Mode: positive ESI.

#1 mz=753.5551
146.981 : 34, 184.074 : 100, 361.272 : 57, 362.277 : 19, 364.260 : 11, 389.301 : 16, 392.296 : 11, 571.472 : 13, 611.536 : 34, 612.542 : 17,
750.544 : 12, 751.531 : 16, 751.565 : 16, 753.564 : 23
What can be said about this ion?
Tentative composition C42H78N2O7P+. Eluted at 6.6 min.
Annotated peaks: 364.260 = C18H39NO4P+ | 184.074 = C5H15NO4P+

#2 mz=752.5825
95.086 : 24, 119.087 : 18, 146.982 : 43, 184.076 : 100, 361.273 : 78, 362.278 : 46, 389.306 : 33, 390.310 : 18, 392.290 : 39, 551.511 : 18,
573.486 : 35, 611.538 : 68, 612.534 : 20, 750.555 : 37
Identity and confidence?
Small ions: 95.086 C7H11+. Eluted at 6.6 min.

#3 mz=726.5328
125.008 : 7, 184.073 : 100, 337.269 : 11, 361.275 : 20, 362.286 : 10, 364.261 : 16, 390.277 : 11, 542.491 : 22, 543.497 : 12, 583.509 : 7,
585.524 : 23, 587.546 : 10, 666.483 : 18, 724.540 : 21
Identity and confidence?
Candidate ion formulas, none certain: C44H72NO7+ 0.25. Eluted at 6.6 min.

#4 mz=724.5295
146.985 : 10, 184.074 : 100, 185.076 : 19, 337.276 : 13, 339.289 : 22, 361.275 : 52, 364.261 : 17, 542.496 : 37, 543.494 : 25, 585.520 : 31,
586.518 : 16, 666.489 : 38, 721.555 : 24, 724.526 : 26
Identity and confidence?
Tentative composition C41H75NO7P+. Eluted at 6.7 min.
Annotated peaks: 724.526 = C41H75NO7P+ precursor | 666.489 = C38H69NO6P+ | 586.518 = C38H68NO3+ | 542.496 = C36H64NO2+ | 364.261 = C18H39NO4P+ | 361.275 = C23H37O3+ | 339.289 = C21H39O3+ | 184.074 = C5H15NO4P+ | 146.985 = C4H4O4P+

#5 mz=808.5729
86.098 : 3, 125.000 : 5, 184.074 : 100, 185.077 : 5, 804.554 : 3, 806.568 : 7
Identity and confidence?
Tentatively CCCCCCCCCCCCCCCC(=O)OCC(COP(=O)([O-])OCC[N+](C)(C)C)OC(=O)CCCCCCCC1OOC(CCCCCCCC)O1 or a related isomer (C42H82NO11P, [M+H]+). Likely class: Glycerophospholipids. Eluted at 6.8 min.
Annotated peaks: 184.074 = C5H15NO4P+ | 125.000 = C2H6O4P+

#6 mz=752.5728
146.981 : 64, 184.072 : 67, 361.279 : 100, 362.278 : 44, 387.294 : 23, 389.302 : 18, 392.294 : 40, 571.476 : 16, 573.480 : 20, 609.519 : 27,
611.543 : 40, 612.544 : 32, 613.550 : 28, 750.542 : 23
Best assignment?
No annotation. Eluted at 6.9 min.

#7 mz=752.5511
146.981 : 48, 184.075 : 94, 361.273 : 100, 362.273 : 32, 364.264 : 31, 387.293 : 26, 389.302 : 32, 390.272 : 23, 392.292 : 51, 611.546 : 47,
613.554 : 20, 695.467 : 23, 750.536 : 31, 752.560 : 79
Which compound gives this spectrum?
No confident match or formula. Eluted at 7.0 min.

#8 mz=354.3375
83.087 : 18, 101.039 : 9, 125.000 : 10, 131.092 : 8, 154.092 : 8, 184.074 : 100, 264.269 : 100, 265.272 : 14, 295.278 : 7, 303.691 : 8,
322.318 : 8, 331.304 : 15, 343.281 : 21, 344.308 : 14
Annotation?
Small ions: 101.039 C8H5+, 83.087 C6H11+. Eluted at 7.1 min.

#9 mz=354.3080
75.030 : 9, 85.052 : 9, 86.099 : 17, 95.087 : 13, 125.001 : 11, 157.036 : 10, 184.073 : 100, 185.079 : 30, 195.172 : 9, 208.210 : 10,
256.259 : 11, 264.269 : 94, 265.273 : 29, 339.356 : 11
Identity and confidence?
Small ions: 95.087 C7H11+. Eluted at 7.2 min.

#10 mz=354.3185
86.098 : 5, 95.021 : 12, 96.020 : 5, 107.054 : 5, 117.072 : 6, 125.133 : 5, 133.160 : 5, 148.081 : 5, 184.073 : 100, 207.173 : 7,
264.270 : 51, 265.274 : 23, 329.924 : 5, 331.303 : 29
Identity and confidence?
Small ions: 125.133 C9H17+, 86.098 C5H12N+. Eluted at 7.4 min.

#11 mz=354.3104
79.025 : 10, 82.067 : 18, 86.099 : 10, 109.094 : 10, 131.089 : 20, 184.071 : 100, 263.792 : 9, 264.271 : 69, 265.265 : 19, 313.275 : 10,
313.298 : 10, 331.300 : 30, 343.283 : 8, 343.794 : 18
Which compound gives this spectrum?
Unknown. Eluted at 7.7 min.

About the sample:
Mass spectrometer: impact
Study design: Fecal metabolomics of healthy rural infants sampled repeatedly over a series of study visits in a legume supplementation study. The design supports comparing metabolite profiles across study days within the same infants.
Sample metadata: method: C18 reverse phase, ESI positive, Maxis Impact HD; run type: standard
Data set: Malawi Legume Study
